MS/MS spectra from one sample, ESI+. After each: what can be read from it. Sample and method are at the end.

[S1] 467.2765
vs over 50% at m/z 89.059 [C4H9O2+]; 95.085 [C7H11+]; 109.100 [C8H13+]; 327.077; 397.157; 449.304; 462.161.
s 20 to 50% at m/z 67.054 [C5H7+]; 71.086 [C5H11+]; 81.070 [C6H9+]; 85.064 [C5H9O+]; 85.101 [C6H13+]; 97.101 [C7H13+]; 121.101 [C9H13+]; 123.080 [C8H11O+]; 123.116 [C9H15+]; 127.075 [C7H11O2+]; 133.086 [C6H13O3+]; 133.101 [C10H13+]; 137.132 [C10H17+]; 161.132 [C12H17+]; 173.096 [C12H13O+]; 179.105 [C11H15O2+]; 185.133; 187.112; 405.016; 435.286; 444.148; 455.995; 456.998.
m 5 to 20% at m/z 93.069 [C7H9+]; 119.025; 125.096 [C8H13O+]; 135.080 [C9H11O+]; 211.096 [C11H15O4+]; 436.086.
Interpretation: Ion formula probably C22H44O8P+. This spectrum alone may not be enough to confirm it. RT = 10.4 min

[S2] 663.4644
vs over 50% at m/z 663.463 [C33H68NaO11+ (precursor)].
m 5 to 20% at m/z 522.459.
w up to 5% at m/z 59.930; 81.069 [C6H9+]; 95.085 [C7H11+]; 116.856; 184.071; 193.987; 249.104; 279.773; 405.093; 495.259; 508.183.
Interpretation: C33H68NaO11+; most likely C33H68O11 as [M+Na]+. No structure assigned. Likely class: Organooxygen compounds. Another ion of the same compound would help confirm this. RT = 10.3 min

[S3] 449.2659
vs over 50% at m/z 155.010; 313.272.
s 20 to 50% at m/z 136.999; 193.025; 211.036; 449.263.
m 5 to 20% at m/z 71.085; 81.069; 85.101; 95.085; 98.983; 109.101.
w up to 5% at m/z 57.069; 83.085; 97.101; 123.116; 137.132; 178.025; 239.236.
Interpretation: Low-mass fragments fit 109.101 C8H13+, 95.085 C7H11+, 85.101 C6H13+, 81.069 C6H9+, 71.085 C5H11+. Tentative formulas, best first: C22H42O7P+, score 0.36. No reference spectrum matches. RT = 10.4 min

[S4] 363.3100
vs over 50% at m/z 89.059; 133.085.
m 5 to 20% at m/z 57.069 [C4H9+]; 71.085 [C5H11+]; 85.101 [C6H13+]; 107.070 [C4H11O3+]; 151.096 [C6H15O4+]; 177.111; 195.122 [C8H19O5+ (loss of C12H24)].
w up to 5% at m/z 73.064; 90.062; 97.100; 130.086; 134.089.
Interpretation: Tentatively 3,6,9,12-Tetraoxatetracosan-1-ol, CCCCCCCCCCCCOCCOCCOCCOCCO or a related isomer (C20H42O5, [M+H]+). Likely class: Organooxygen compounds. RT = 10.2 min.
Ranked candidates for C20H42O5 [M+H]+: 3,6,9,12-Tetraoxatetracosan-1-ol, CCCCCCCCCCCCOCCOCCOCCOCCO: 0.66 | not listed: 0.34

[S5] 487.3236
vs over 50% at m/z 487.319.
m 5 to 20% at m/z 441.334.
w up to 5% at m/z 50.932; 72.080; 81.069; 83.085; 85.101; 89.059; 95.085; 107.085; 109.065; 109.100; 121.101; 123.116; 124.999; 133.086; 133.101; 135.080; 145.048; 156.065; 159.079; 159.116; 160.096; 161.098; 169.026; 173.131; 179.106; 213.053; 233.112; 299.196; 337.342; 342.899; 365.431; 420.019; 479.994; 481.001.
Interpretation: Ion formula probably C24H48NaO8+. Another ion of the same compound would help confirm this. RT = 9.8 min

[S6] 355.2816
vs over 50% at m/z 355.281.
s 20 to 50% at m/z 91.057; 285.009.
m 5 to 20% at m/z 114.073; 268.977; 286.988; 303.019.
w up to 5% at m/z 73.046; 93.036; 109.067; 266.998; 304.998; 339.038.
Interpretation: Composition C19H40NaO4+; not identified further. Another ion of the same compound would help confirm this. RT = 10.2 min

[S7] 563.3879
vs over 50% at m/z 133.100 [C10H13+]; 173.132 [C13H17+].
s 20 to 50% at m/z 157.100 [C12H13+]; 165.090 [C10H13O2+]; 171.116 [C13H15+]; 203.143 [C14H19O+]; 209.132 [C16H17+]; 221.152 [C14H21O2+]; 471.324 [C33H43O2+ (loss of C7H8)]; 563.380 [C40H51O2+ (precursor)].
m 5 to 20% at m/z 107.085 [C8H11+]; 119.085 [C9H11+]; 121.101 [C9H13+]; 143.085 [C11H11+]; 145.101 [C11H13+]; 147.116 [C11H15+]; 151.075 [C9H11O2+]; 159.116 [C12H15+]; 169.100 [C13H13+]; 183.116 [C14H15+]; 185.132 [C14H17+]; 195.116 [C15H15+]; 197.131 [C15H17+]; 199.147 [C15H19+]; 207.137 [C13H19O2+]; 211.147 [C16H19+]; 221.132 [C17H17+]; 223.147 [C17H19+]; 235.146 [C18H19+]; 239.178 [C18H23+]; 247.167 [C16H23O2+]; 261.184 [C17H25O2+]; 263.178 [C20H23+]; 329.224 [C25H29+]; 355.239; 365.246 [C25H33O2+ (loss of C15H18)].
Interpretation: C40H51O2+; most likely C40H50O2 as [M+H]+. No structure assigned. RT = 9.9 min

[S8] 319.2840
vs over 50% at m/z 89.059.
s 20 to 50% at m/z 71.085 [C5H11+]; 95.085 [C7H11+]; 121.100 [C9H13+ (loss of C9H26O4)]; 133.086; 151.096 [C6H15O4+ (loss of C12H24)].
m 5 to 20% at m/z 57.070 [C4H9+]; 81.069 [C6H9+]; 83.085 [C6H11+]; 85.101 [C6H13+]; 107.070 [C4H11O3+]; 109.100 [C8H13+]; 123.116 [C9H15+ (loss of C9H24O4)]; 130.085; 135.116 [C10H15+ (loss of C8H24O4)]; 147.116 [C11H15+ (loss of C7H24O4)]; 149.132 [C11H17+ (loss of C7H22O4)]; 161.096; 163.147 [C12H19+ (loss of C6H20O4)]; 177.127; 203.141; 217.123; 217.158; 227.143; 259.131; 259.204; 263.045; 263.163; 283.169; 283.204; 287.163; 287.199; 301.142; 301.216; 301.251; 301.290.
Interpretation: Tentatively Triethylene Glycol Monododecyl Ether, CCCCCCCCCCCCOCCOCCOCCO or a related isomer (C18H38O4, [M+H]+). Likely class: Organooxygen compounds. RT = 10.2 min.
Ranked candidates for C18H38O4 [M+H]+: Triethylene Glycol Monododecyl Ether, CCCCCCCCCCCCOCCOCCOCCO: 0.21 | 2-[2-[2-(5-methylundecoxy)ethoxy]ethoxy]ethanol, CCCCCCC(C)CCCCOCCOCCOCCO: 0.09 | 2-[2-[2-(8-ethyldecoxy)ethoxy]ethoxy]ethanol, CCC(CC)CCCCCCCOCCOCCOCCO: 0.04 | 2-[2-[2-(2-methylundecoxy)ethoxy]ethoxy]ethanol, CCCCCCCCCC(C)COCCOCCOCCO: 0.03 | 2-[2-[2-(9-methylundecoxy)ethoxy]ethoxy]ethanol, CCC(C)CCCCCCCCOCCOCCOCCO: 0.03 | not listed: 0.60

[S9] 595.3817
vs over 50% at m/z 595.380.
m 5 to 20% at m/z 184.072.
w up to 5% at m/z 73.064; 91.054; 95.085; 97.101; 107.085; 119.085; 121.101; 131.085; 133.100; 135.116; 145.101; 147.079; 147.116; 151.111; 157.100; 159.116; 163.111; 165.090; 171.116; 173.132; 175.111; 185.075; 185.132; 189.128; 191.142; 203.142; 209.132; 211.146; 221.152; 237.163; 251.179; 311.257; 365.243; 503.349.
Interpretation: Low-mass fragments fit 171.116 C13H15+, 165.090 C10H13O2+, 163.111 C11H15O+, 159.116 C12H15+, 157.100 C12H13+, 151.111 C10H15O+, 147.116 C11H15+, 147.079 C10H11O+, 135.116 C10H15+, 133.100 C10H13+, 131.085 C10H11+, 121.101 C9H13+, 119.085 C9H11+, 107.085 C8H11+, 97.101 C7H13+, 95.085 C7H11+, 91.054 C7H7+, 73.064 C4H9O+. No formula scored well. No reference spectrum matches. RT = 9.9 min

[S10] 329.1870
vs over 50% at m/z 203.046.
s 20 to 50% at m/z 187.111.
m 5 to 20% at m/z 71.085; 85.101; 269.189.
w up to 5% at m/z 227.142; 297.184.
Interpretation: Low-mass fragments fit 85.101 C6H13+, 71.085 C5H11+. Tentative formulas, best first: C17H30O4P+, score 0.25; C22H26NaO+, score 0.12. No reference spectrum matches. RT = 10.0 min

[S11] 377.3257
vs over 50% at m/z 89.059; 133.085; 195.122 [C8H19O5+ (loss of C13H26)].
s 20 to 50% at m/z 71.085 [C5H11+]; 85.101 [C6H13+]; 151.096 [C6H15O4+]; 227.200.
m 5 to 20% at m/z 57.070 [C4H9+]; 59.049 [C3H7O+]; 81.069 [C6H9+]; 93.069 [C7H9+]; 95.085 [C7H11+]; 107.070 [C4H11O3+]; 107.085 [C8H11+]; 109.100 [C8H13+]; 111.116 [C8H15+]; 121.100 [C9H13+]; 123.116 [C9H15+]; 135.116 [C10H15+]; 137.095 [C9H13O+]; 147.116 [C11H15+]; 157.100; 161.131; 166.061; 177.111; 183.116; 189.127; 239.142; 251.141; 275.140; 345.238; 359.290.
w up to 5% at m/z 175.110; 213.127; 335.197; 345.277.
Interpretation: Tentatively 2-[2-[2-(2-tridecoxyethoxy)ethoxy]ethoxy]ethanol, CCCCCCCCCCCCCOCCOCCOCCOCCO or a related isomer (C21H44O5, [M+H]+). RT = 10.4 min.
Ranked candidates for C21H44O5 [M+H]+: 2-[2-[2-(2-tridecoxyethoxy)ethoxy]ethoxy]ethanol, CCCCCCCCCCCCCOCCOCCOCCOCCO: 0.58 | not listed: 0.42

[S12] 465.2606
vs over 50% at m/z 465.258 [C22H42O8P+ (precursor)].
s 20 to 50% at m/z 89.059 [C4H9O2+]; 227.200 [C14H27O2+].
m 5 to 20% at m/z 57.070 [C4H9+]; 67.054 [C5H7+]; 71.085 [C5H11+]; 83.085 [C6H11+]; 85.100 [C6H13+]; 95.085 [C7H11+]; 107.085 [C8H11+]; 109.101 [C8H13+]; 111.079 [C7H11O+]; 119.085 [C9H11+]; 121.101 [C9H13+]; 133.085 [C6H13O3+]; 133.100 [C10H13+]; 147.081; 171.117 [C13H15+]; 175.111 [C12H15O+]; 177.111 [C8H17O4+]; 215.106 [C14H15O2+]; 256.318; 269.152; 385.289; 403.315; 447.287; 455.995.
w up to 5% at m/z 81.069 [C6H9+]; 135.116 [C10H15+]; 137.095 [C9H13O+]; 145.101 [C11H13+]; 157.100 [C12H13+]; 229.121 [C15H17O2+]; 239.140 [C10H24O4P+]; 283.169; 405.239 [C20H38O6P+ (loss of C2H4O2)].
Interpretation: Ion formula probably C22H42O8P+. Another ion of the same compound would help confirm this. RT = 10.0 min

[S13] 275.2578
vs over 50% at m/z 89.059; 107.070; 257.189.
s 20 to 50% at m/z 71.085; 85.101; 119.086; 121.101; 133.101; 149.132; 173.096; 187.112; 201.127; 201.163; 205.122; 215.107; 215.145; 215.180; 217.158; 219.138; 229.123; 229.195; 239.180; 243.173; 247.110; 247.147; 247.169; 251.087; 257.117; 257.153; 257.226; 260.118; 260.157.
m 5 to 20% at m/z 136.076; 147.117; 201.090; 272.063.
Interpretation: C16H35O3+; most likely C16H34O3 as [M+H]+. No structure assigned. RT = 10.2 min

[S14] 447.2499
vs over 50% at m/z 136.999 [C3H6O4P+]; 155.010 [C3H8O5P+]; 311.257 [C19H35O3+ (loss of C3H5O4P)]; 447.248 [C22H40O7P+ (precursor)].
s 20 to 50% at m/z 83.085 [C6H11+]; 193.025 [C6H10O5P+]; 211.036 [C6H12O6P+]; 237.220 [C16H29O+].
m 5 to 20% at m/z 69.069 [C5H9+]; 81.069 [C6H9+]; 95.085 [C7H11+]; 97.100 [C7H13+]; 98.983 [H4O4P+]; 111.116 [C8H15+]; 121.101 [C9H13+]; 135.116 [C10H15+].
w up to 5% at m/z 57.069; 67.054; 71.085; 85.101; 93.069; 97.064; 107.085; 109.101 [C8H13+]; 111.080; 123.116; 129.054; 137.131; 149.132 [C11H17+]; 178.025; 219.210 [C16H27+]; 265.046; 293.246.
Interpretation: Ion formula probably C22H40O7P+. This scan alone may not settle the call. RT = 10.0 min

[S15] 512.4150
vs over 50% at m/z 89.059 [C4H9O2+]; 133.085 [C6H13O3+].
s 20 to 50% at m/z 177.111 [C8H17O4+].
m 5 to 20% at m/z 57.069 [C4H9+]; 71.085 [C5H11+]; 85.101 [C6H13+]; 107.070 [C4H11O3+]; 117.090 [C6H13O2+]; 327.200 [C14H31O8+ (loss of C12H27N)].
w up to 5% at m/z 73.064; 83.085; 87.043; 97.101; 99.117; 111.116; 113.132; 130.085; 151.095; 169.194; 195.122; 221.137; 239.148; 257.247; 283.175; 503.997.
Interpretation: Tentatively Dodecylheptaglycol, CCCCCCCCCCCCOCCOCCOCCOCCOCCOCCOCCO or a related isomer (C26H54O8, [M+NH4]+). RT = 10.1 min.
Ranked candidates for C26H54O8 [M+NH4]+: Dodecylheptaglycol, CCCCCCCCCCCCOCCOCCOCCOCCOCCOCCOCCO: 0.69 | not listed: 0.31

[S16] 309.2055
vs over 50% at m/z 193.122 [C12H17O2+ (loss of C6H12O2)]; 221.116 [C13H17O3+ (loss of C5H12O)]; 249.184 [C16H25O2+ (loss of C2H4O2)]; 277.179 [C17H25O3+ (loss of CH4O)].
s 20 to 50% at m/z 115.038 [C5H7O3+ (loss of C13H22O)]; 165.054 [C9H9O3+ (loss of C9H20O)]; 175.111 [C12H15O+ (loss of C6H14O3)]; 179.106 [C11H15O2+ (loss of C7H14O2)]; 253.142 [C14H21O4+ (loss of C4H8)]; 281.210 [C17H29O3+ (loss of CO)]; 309.205 [C18H29O4+ (precursor)].
m 5 to 20% at m/z 83.085 [C6H11+]; 85.028 [C4H5O2+]; 133.101 [C10H13+ (loss of C8H16O4)]; 137.059 [C8H9O2+ (loss of C10H20O2)]; 147.116 [C11H15+ (loss of C7H14O4)]; 161.095 [C11H13O+ (loss of C7H16O3)]; 167.106 [C10H15O2+ (loss of C8H14O2)]; 177.127 [C12H17O+ (loss of C6H12O3)]; 183.065 [C9H11O4+ (loss of C9H18)]; 197.080 [C10H13O4+ (loss of C8H16)]; 199.147 [C15H19+ (loss of C3H10O4)]; 203.106; 207.101 [C12H15O3+ (loss of C6H14O)]; 207.137 [C13H19O2+ (loss of C5H10O2)]; 209.116 [C12H17O3+ (loss of C6H12O)]; 221.189 [C15H25O+ (loss of C3H4O3)]; 225.147 [C13H21O3+ (loss of C5H8O)]; 239.126 [C13H19O4+ (loss of C5H10)]; 259.168 [C17H23O2+ (loss of CH6O2)]; 277.215; 295.189 [C17H27O4+ (loss of CH2)].
w up to 5% at m/z 151.111 [C10H15O+ (loss of C8H14O3)]; 211.132 [C12H19O3+ (loss of C6H10O)]; 217.122; 231.174 [C16H23O+ (loss of C2H6O3)].
Interpretation: C18H29O4+; most likely C18H28O4 as [M+H]+. No structure assigned. RT = 10.0 min

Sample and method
Source given for the study: environmental samples
MS platform: LTQ Orbitrap Elite
Run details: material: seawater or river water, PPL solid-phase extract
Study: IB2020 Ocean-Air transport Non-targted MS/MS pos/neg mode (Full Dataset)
